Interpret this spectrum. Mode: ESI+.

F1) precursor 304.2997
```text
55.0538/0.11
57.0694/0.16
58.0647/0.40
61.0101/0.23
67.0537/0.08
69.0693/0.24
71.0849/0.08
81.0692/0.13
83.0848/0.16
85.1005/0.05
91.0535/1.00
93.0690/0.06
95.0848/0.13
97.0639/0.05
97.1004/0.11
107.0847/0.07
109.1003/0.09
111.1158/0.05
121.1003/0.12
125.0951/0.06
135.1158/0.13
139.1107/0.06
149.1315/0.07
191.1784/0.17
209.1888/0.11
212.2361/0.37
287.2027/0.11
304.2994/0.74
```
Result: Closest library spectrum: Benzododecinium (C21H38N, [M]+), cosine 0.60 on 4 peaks; too weak to name it. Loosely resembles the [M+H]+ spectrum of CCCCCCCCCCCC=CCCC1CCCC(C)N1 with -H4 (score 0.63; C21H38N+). No confident formula. Low-mass fragments fit 149.1315 C11H17+, 135.1158 C10H15+, 121.1003 C9H13+, 111.1158 C8H15+, 109.1003 C8H13+, 107.0847 C8H11+, 97.1004 C7H13+, 97.0639 C6H9O+, 95.0848 C7H11+, 93.0690 C7H9+, 91.0535 C7H7+, 85.1005 C6H13+, 83.0848 C6H11+, 81.0692 C6H9+, 71.0849 C5H11+, 69.0693 C5H9+, 67.0537 C5H7+, 58.0647 C3H8N+, 57.0694 C4H9+, 55.0538 C4H7+. It comes off at 743 s.

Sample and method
Organism or sample type: Homo sapiens
Acquired on: Orbitrap Fusion Lumos
Preparation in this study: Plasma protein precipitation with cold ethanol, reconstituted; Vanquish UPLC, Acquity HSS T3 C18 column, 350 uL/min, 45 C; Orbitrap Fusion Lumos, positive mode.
Method: C18 HSS T3, positive mode
Group: suite 1 material B
Extract: cold ethanol protein precipitation
Material: plasma (NIST RM 8231 suite)
Project: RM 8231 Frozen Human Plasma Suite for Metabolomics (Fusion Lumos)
